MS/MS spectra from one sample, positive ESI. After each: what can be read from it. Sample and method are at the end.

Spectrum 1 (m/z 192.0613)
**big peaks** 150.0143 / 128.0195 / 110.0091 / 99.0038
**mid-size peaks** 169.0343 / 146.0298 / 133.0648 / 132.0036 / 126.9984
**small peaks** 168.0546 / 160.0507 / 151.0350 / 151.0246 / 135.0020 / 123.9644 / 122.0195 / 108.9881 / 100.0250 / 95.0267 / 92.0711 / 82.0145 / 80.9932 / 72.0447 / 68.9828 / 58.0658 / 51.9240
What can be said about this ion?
Precursor loses C3H6 to 150.0143. Small ions: 133.0648 C9H9O+. RT = 5.8 min

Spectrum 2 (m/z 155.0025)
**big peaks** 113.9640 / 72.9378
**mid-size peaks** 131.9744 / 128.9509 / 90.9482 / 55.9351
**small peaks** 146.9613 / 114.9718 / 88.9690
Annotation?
Reads as inorganic or metal-containing ion. (p = 0.80). RT = 5.8 min

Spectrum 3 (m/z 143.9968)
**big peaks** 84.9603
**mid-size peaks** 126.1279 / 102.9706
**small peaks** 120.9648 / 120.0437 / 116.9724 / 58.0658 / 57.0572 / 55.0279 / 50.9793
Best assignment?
Reads as inorganic or metal-containing ion. (p = 0.65). RT = 5.8 min

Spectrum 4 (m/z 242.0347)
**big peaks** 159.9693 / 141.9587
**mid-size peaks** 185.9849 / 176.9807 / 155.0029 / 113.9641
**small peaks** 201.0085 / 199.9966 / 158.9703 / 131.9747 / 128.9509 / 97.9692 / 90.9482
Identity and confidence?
Reads as inorganic or metal-containing ion. (p = 0.80). RT = 5.9 min

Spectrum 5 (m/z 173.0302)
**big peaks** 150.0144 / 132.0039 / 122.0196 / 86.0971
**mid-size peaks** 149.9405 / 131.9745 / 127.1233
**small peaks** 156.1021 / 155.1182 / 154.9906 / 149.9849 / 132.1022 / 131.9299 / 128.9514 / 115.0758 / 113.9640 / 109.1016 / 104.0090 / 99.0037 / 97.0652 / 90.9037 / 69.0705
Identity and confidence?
Reads as inorganic or metal-containing ion. This scan alone may not settle the call. (p = 0.78). RT = 5.8 min

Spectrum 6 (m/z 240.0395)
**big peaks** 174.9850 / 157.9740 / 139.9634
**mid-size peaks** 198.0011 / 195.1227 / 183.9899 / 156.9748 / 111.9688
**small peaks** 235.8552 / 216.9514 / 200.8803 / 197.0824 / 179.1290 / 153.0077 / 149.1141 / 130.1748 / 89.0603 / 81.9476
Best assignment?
Reads as inorganic or metal-containing ion. (p = 0.80). RT = 5.9 min

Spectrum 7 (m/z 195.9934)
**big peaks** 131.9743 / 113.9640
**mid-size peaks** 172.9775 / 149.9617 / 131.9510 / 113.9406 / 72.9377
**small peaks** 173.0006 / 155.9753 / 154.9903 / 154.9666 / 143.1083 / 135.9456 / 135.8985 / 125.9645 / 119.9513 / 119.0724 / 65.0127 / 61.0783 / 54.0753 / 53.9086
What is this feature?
Reads as inorganic or metal-containing ion. (p = 0.80). RT = 5.8 min

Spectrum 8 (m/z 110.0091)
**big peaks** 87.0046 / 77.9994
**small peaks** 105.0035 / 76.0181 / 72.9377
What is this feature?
Probably not a sample metabolite as such: magnesium adduct ion, MgC3H4NO2+. (p = 0.76). RT = 5.8 min

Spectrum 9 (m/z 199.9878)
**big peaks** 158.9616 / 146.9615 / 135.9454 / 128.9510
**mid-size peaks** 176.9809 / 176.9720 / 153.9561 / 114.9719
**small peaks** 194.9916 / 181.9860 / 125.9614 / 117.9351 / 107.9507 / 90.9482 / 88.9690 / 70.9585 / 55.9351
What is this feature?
Reads as inorganic or metal-containing ion. (p = 0.80). RT = 5.9 min

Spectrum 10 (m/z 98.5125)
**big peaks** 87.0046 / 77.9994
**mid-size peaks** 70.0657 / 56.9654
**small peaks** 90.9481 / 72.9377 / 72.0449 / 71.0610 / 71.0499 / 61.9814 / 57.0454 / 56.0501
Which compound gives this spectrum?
Unknown. RT = 5.8 min

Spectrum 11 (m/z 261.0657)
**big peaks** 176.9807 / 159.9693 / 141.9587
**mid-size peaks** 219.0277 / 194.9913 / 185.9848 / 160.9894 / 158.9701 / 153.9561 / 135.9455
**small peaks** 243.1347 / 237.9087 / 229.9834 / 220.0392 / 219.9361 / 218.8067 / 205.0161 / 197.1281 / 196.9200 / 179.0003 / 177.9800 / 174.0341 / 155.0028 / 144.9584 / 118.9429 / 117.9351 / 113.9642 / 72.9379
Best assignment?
Probably not a sample metabolite as such: iron adduct ion, FeC10H18N2ONa+. (p = 0.95). RT = 5.8 min

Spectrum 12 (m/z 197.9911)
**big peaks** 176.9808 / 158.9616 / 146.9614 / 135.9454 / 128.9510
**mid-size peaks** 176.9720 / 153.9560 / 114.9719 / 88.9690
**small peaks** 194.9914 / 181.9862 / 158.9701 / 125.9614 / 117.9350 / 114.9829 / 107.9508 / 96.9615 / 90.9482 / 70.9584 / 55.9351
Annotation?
Reads as inorganic or metal-containing ion. (p = 0.80). RT = 5.8 min

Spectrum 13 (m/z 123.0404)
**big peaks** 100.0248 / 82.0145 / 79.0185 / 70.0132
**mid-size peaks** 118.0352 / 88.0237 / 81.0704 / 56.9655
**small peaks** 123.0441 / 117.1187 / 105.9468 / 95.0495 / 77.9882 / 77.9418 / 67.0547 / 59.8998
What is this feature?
Probably not a sample metabolite as such: magnesium adduct ion, MgC4H7N2O+. This scan alone may not settle the call. (p = 0.85). RT = 5.8 min

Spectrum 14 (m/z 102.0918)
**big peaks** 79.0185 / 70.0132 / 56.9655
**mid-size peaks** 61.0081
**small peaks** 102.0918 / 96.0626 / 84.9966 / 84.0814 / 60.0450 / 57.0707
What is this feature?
Small ions: 84.0814 C5H10N+, 60.0450 C2H6NO+. RT = 5.9 min

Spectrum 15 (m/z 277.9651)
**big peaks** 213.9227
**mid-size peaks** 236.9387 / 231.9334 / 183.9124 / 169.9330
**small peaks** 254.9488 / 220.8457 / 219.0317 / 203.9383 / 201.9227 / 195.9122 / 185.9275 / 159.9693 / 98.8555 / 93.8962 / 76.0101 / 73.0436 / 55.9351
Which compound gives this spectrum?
Reads as inorganic or metal-containing ion. (p = 0.80). RT = 5.8 min

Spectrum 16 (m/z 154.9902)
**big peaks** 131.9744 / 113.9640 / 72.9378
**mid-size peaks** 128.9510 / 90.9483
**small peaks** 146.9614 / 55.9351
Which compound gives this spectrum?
Reads as inorganic or metal-containing ion. (p = 0.80). RT = 5.9 min

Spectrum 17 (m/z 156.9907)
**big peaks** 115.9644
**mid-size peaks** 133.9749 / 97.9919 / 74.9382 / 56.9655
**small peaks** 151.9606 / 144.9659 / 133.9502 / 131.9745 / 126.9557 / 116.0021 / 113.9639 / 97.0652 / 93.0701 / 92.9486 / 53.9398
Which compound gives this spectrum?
Reads as inorganic or metal-containing ion. (p = 0.80). RT = 5.9 min

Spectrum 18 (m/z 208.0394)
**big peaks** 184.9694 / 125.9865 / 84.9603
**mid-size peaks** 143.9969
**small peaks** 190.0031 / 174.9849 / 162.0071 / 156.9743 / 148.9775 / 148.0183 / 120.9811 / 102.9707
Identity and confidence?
Probably not a sample metabolite as such: calcium adduct ion, CaC7H10N3O2+. (p = 0.66). RT = 5.9 min

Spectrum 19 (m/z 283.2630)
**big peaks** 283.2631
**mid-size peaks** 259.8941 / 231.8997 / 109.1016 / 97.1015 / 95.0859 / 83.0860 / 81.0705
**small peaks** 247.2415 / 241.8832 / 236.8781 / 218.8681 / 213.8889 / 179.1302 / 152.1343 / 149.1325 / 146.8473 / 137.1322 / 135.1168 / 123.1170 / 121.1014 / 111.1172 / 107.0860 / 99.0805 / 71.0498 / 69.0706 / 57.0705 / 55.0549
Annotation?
Likely formula C18H34O2 ([M+H]+, ion C18H35O2+). (p = 0.77). RT = 5.8 min.
Peak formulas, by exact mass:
55.0549 = C4H7+
57.0705 = C4H9+
69.0706 = C5H9+
71.0498 = C4H7O+
81.0705 = C6H9+
83.0860 = C6H11+
95.0859 = C7H11+ loss of C11H24O2
97.1015 = C7H13+ loss of C11H22O2
99.0805 = C6H11O+ loss of C12H24O
107.0860 = C8H11+ loss of C10H24O2
109.1016 = C8H13+ loss of C10H22O2
111.1172 = C8H15+ loss of C10H20O2
121.1014 = C9H13+ loss of C9H22O2
123.1170 = C9H15+ loss of C9H20O2
135.1168 = C10H15+ loss of C8H20O2
137.1322 = C10H17+ loss of C8H18O2
149.1325 = C11H17+ loss of C7H18O2
283.2631 = C18H35O2+ (precursor)

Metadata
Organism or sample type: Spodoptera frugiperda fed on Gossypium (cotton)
Mass spectrometer: Q Exactive
Preparation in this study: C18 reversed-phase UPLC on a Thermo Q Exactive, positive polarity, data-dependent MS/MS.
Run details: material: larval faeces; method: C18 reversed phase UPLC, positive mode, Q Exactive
Title: Massive Cotton pos gutcontent faeces
